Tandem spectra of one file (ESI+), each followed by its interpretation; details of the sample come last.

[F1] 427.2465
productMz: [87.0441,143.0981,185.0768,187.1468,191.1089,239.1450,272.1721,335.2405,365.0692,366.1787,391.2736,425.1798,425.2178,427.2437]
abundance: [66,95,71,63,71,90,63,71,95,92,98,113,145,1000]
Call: Composition C24H36NaO5+; not identified further. Another ion of the same compound would help confirm this. RT = 4.5 min

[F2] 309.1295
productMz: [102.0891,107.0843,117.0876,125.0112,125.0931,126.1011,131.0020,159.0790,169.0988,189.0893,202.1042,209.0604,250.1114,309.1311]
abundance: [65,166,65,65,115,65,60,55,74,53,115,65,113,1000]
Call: Tentative composition C14H22NaO6+. This scan alone may not settle the call. RT = 4.5 min

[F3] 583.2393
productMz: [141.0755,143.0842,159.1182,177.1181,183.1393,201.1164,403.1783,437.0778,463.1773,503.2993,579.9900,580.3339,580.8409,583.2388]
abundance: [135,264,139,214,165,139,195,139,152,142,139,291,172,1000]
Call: Tentative composition C26H40NaO13+. This scan alone may not settle the call. RT = 4.5 min

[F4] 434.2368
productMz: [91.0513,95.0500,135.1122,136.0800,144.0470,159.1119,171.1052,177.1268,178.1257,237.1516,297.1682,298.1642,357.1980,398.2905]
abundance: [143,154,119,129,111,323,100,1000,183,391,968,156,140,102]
label: [null,"C6H7O+",null,null,null,null,null,"C12H17O+",null,"C17H19N+•","C16H25O5+","C15H24NO5+",null,null]
Call: Composition C20H36NO9+; not identified further. This scan alone may not settle the call. Estimated probability 0.95. RT = 4.6 min

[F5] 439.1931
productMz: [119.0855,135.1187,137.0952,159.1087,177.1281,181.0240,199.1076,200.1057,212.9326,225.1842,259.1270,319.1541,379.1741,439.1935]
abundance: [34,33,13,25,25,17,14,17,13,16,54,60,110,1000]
label: ["C9H11+",null,"C9H13O+",null,"C12H17O+",null,null,null,null,"C14H25O2+",null,"C18H23O5+",null,"precursor"]
Call: Composition C20H32NaO9+; not identified further. This scan alone may not settle the call. Estimated probability 0.94. RT = 4.6 min

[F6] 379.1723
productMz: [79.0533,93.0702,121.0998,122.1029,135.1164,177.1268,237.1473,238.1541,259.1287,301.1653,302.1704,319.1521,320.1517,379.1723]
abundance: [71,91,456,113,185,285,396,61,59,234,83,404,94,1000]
label: ["C6H7+","C7H9+",null,null,"C10H15+","C12H17O+","C14H21O3+",null,"C14H20NaO3+","C15H25O6+",null,"C16H24NaO5+",null,"precursor"]
Call: C18H28NaO7+; most likely C18H28O7 as [M+Na]+. No structure assigned. Likely class: Carboxylic acids and derivatives. This scan alone may not settle the call. Estimated probability 0.91. RT = 4.6 min

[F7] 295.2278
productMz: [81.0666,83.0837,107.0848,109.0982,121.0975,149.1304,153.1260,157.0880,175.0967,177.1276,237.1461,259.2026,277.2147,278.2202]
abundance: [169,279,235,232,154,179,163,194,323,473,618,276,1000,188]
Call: Composition C18H31O3+; not identified further. Much of the strong signal is not assigned to this ion. RT = 4.6 min

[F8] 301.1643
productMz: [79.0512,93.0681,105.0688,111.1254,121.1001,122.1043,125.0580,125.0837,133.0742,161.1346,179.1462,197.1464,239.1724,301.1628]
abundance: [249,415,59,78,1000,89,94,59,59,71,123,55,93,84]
label: [null,null,"C8H9+",null,"C9H13+",null,null,null,null,null,null,null,null,"precursor"]
Call: Tentative composition C15H25O6+. This scan alone may not settle the call. Estimated probability 0.89. RT = 4.6 min

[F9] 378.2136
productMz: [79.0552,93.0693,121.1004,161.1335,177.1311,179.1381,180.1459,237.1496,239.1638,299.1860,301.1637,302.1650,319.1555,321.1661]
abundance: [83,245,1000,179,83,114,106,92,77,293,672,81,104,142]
label: [null,"C7H9+","C9H13+",null,null,null,null,null,"C14H23O3+","C16H27O5+","C15H25O6+",null,null,null]
Call: Tentative composition C17H32NO8+. This scan alone may not settle the call. Estimated probability 0.86. RT = 4.6 min

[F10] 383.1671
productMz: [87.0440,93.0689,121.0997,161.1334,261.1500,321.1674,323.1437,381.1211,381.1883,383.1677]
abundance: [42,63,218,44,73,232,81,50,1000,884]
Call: Tentative composition C17H28NaO8+. This scan alone may not settle the call. RT = 4.7 min

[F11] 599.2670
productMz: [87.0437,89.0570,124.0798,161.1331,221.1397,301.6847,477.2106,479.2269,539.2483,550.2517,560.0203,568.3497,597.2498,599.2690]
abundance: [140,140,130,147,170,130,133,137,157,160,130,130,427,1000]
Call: By mass alone: 161.1331 C12H17+, 87.0437 C4H7O2+. Formula: undetermined. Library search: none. RT = 4.7 min

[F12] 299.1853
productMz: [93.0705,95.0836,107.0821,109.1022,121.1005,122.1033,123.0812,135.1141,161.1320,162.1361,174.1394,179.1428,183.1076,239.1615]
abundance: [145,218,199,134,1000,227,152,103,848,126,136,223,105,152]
label: ["C7H9+",null,null,null,"C9H13+",null,"C8H11O+",null,"C12H17+",null,"C13H18+•","C12H19O+",null,null]
Call: Tentative composition C16H27O5+. Estimated probability 0.88. RT = 4.7 min.
Chance of each structure for C16H26O5 [M+H]+: COC1OC(OC(C)=O)C23OCCC2C(C)CCC3C1C (0.25); CC(=O)OCCCC(=O)C1(C)CC(OC(C)=O)CC1(C)C (0.12); other (0.63)

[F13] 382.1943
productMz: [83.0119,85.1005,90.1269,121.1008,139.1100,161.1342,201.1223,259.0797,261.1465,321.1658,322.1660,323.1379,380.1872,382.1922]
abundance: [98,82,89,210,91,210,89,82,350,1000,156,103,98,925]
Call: By mass alone: 121.1008 C9H13+, 85.1005 C6H13+, 83.0119 C4H3O2+. Formula: undetermined. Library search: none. RT = 4.7 min

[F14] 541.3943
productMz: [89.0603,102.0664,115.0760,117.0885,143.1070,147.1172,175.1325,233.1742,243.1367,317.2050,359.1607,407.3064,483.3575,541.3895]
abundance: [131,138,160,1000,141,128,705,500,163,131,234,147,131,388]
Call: Composition C27H57O10+; not identified further. RT = 4.7 min

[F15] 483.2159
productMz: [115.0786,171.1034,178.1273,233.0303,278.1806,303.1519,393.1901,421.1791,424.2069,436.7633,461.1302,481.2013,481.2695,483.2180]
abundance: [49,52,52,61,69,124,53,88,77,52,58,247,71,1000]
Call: Precursor loses C6H12O6 to 303.1519. Formula: undetermined. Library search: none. RT = 4.7 min

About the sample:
Organism or sample type: Homo sapiens
MS platform: maXis impact HD
Preparation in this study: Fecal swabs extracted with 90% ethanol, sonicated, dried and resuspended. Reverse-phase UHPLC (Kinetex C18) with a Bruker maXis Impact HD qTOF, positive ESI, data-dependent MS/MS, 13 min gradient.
Material: stool (fecal swab)
Method: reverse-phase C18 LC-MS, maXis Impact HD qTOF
Extract: 90% ethanol-water
Dataset: American Gut Phase 1 - Metabolomics
Tags: human, stool, fecal, metabolome
Accession: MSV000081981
